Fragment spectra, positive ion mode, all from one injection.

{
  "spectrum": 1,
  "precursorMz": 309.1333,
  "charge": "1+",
  "peak_list": [[81.070,0.45,"C6H9+"],[85.065,0.34,"C5H9O+"],[93.070,0.34,"C7H9+"],[95.085,0.70,"C7H11+"],[97.065,0.41,"C6H9O+"],[107.086,0.39,"C8H11+"],[109.101,0.82,"C8H13+"],[113.096,0.50,"C7H13O+ (C9H8O5 lost)"],[119.085,0.30,"C9H11+ (C7H10O6 lost)"],[121.101,0.42],[123.080,0.27],[133.101,0.29],[135.080,0.26],[135.117,0.32,"C10H15+ (C6H6O6 lost)"],[155.107,1.00,"C9H15O2+ (C7H6O4 lost)"],[161.096,0.29,"C11H13O+ (C5H8O5 lost)"],[179.107,0.26,"C11H15O2+ (C5H6O4 lost)"],[231.102,0.30,"C14H15O3+ (C2H6O3 lost)"],[273.185,0.30],[277.142,0.27],[291.123,0.31,"C16H19O5+ (H2O lost)"],[291.195,0.51]]
}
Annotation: C16H21O6+; most likely C16H20O6 as [M+H]+. No structure assigned. This scan alone may not settle the call. Confidence 0.91. tR 7.9 min.
Possible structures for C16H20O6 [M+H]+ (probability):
COC1=C(OC)C(=O)C(CCC2(C)CCC(=O)O2)=C(C)C1=O 0.27
COC1=C(OC)C(=O)C(CC=C(C)CCC(=O)O)=C(C)C1=O 0.16
COCC12C(=O)C(OC)=CC(=O)C1CC=C(C)C2CC(=O)O 0.08
C=CCC1=C(C(C)(C)CC(=O)O)C(=O)C(OC)=C(OC)C1=O 0.04
none of these 0.45

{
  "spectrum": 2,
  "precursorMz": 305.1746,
  "peak_list": [[81.070,0.13,"C6H9+"],[95.086,0.15,"C7H11+"],[99.044,0.16,"C5H7O2+"],[107.086,0.15,"C8H11+ (C10H14O4 lost)"],[109.065,0.19,"C7H9O+ (C11H16O3 lost)"],[109.101,0.21,"C8H13+ (C10H12O4 lost)"],[119.086,0.13,"C9H11+ (C9H14O4 lost)"],[121.101,0.16],[132.081,0.31],[145.101,0.14,"C11H13+ (C7H12O4 lost)"],[151.075,0.14,"C9H11O2+ (C9H14O2 lost)"],[159.117,0.12,"C12H15+ (C6H10O4 lost)"],[161.096,0.12,"C11H13O+ (C7H12O3 lost)"],[205.122,0.12,"C13H17O2+ (C5H8O2 lost)"],[227.143,0.13,"C16H19O+ (C2H6O3 lost)"],[245.092,0.33],[245.153,0.18,"C16H21O2+ (C2H4O2 lost)"],[259.169,0.14,"C17H23O2+ (CH2O2 lost)"],[269.154,0.14,"C18H21O2+ (2 H2O lost)"],[287.164,0.31,"C18H23O3+ (H2O lost)"],[287.200,0.16],[305.174,1.00,"C18H25O4+ precursor"]]
}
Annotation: Ion formula C18H25O4+; adduct and structure open. Confidence 0.99. tR 7.9 min.

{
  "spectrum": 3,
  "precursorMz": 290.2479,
  "peak_list": [[91.054,0.01],[95.085,0.02,"C7H11+ (C12H21NO lost)"],[96.089,0.01],[142.159,0.02,"C9H20N+ (C10H12O lost)"],[159.092,0.04],[160.076,0.05],[160.096,0.05],[161.079,0.07],[168.044,0.04],[177.102,0.04],[178.106,0.06],[198.185,0.02,"C12H24NO+ (C7H8 lost)"],[234.092,0.03],[244.076,0.01],[262.086,0.07],[272.070,0.05],[272.173,0.01],[272.237,0.40,"C19H30N+ (H2O lost)"],[290.248,1.00,"C19H32NO+ precursor"]]
}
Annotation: Tentatively Preubetain B, CCCCCCCC1CC(O)C(Cc2ccccc2)N1C or a related isomer (C19H31NO, [M+H]+). Confidence 0.50. tR 8.0 min.
Possible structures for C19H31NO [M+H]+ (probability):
Preubetain B, CCCCCCCC1CC(O)C(Cc2ccccc2)N1C 0.29
none of these 0.71

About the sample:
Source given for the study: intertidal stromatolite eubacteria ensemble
Instrument: Q Exactive
Material: pool water (dissolved organic matter)
Site: S8
Setting: stromatolite barrage pool
Method: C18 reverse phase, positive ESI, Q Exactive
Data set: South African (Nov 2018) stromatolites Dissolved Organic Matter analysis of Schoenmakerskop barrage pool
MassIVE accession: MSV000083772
